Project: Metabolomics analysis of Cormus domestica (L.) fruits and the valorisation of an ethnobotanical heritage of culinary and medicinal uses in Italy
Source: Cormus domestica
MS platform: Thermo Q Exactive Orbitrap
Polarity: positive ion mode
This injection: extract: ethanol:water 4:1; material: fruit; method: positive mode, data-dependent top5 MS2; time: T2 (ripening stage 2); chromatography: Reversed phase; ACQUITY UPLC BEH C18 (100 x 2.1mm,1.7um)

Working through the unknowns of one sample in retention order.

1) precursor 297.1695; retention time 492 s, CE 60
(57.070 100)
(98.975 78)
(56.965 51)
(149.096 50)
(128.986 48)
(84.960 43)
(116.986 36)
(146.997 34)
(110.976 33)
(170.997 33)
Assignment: Best ion formula, uncertain: C16H25O5+. Some main peaks are unassigned, so the spectrum may be mixed.

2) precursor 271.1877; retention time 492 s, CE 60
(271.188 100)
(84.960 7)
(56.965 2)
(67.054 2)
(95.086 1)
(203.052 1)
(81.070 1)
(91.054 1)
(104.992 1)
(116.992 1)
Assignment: Ion formula C13H28NaO4+; adduct and structure open. This ion alone may not settle the call.

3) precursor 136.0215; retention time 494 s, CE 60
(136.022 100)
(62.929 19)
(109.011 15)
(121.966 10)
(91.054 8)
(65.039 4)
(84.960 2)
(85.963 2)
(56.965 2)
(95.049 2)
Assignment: Best ion formula, uncertain: C7H6NS+.

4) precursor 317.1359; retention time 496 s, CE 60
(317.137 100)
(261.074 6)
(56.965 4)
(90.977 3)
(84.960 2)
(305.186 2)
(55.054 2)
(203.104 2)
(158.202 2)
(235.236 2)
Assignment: Best ion formula, uncertain: C16H22NaO5+. This scan alone may not settle the call.

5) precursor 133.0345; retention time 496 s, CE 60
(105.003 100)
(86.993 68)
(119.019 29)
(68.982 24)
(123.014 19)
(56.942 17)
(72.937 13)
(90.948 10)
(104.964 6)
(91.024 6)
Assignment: Probably not a sample metabolite as such: magnesium adduct ion, MgC3H9O4+.

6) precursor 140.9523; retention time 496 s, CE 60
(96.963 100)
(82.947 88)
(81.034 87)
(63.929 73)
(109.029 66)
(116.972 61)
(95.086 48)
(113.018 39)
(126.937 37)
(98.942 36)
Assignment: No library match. Formula: undetermined. Losses from the precursor: C2H2O to 98.942, CO2 to 96.963.

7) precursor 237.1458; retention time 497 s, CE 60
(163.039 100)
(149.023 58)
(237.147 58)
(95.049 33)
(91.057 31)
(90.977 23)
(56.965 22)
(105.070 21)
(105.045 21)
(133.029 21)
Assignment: Best ion formula, uncertain: C12H22NaO3+. This scan alone may not settle the call.

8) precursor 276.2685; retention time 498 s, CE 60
(91.054 100) = C7H7+
(276.269 32) = precursor
(58.065 20) = C3H8N+
(184.206 12) = C12H26N+
(65.039 5) = C5H5+
Assignment: Likely Benzyl-dimethyl-decylammonium, CCCCCCCCCC[N+](C)(C)Cc1ccccc1 or a close isomer (C19H34N, [M]+). Class: Benzene and substituted derivatives.
Possible structures for C19H34N [M]+ (probability): Benzyl-dimethyl-decylammonium, CCCCCCCCCC[N+](C)(C)Cc1ccccc1: 0.76; other: 0.24

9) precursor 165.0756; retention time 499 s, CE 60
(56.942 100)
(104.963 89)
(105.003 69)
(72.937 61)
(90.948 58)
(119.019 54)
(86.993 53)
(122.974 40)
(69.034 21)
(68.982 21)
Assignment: Likely formula C6H12O5 ([M+H]+, ion C6H13O5+). Some main peaks are unassigned, so the spectrum may be mixed. The spectrum may be mixed.

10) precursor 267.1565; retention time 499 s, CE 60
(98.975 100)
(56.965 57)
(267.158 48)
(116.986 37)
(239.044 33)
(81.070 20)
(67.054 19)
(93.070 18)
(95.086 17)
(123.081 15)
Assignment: Best ion formula, uncertain: C13H24NaO4+. Some main peaks are unassigned, so the spectrum may be mixed.

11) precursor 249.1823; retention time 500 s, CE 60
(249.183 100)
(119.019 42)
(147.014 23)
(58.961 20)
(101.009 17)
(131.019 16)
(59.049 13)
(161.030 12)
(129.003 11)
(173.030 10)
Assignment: Ion formula C14H26NaO2+; adduct and structure open. This ion alone may not settle the call. Some main peaks are unassigned, so the spectrum may be mixed.

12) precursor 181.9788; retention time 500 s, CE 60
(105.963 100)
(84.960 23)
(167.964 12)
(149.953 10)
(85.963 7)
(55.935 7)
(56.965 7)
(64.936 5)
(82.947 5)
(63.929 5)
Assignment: Reads as inorganic or metal-containing ion.

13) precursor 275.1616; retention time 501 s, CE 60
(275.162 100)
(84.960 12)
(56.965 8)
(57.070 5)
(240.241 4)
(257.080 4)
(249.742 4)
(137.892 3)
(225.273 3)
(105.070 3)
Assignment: Ion formula C15H24NaO3+; adduct and structure open. This ion alone may not settle the call.

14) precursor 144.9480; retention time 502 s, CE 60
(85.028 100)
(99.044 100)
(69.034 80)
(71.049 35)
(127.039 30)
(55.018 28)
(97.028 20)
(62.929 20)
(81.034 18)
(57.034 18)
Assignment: Reads as inorganic or metal-containing ion. This scan alone may not settle the call. The spectrum may be mixed.

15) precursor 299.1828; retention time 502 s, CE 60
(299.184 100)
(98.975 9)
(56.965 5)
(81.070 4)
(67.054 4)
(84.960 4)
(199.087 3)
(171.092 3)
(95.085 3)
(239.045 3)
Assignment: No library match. Formula: undetermined. Fragments with one fitting formula: 95.085 C7H11+, 81.070 C6H9+, 67.054 C5H7+.
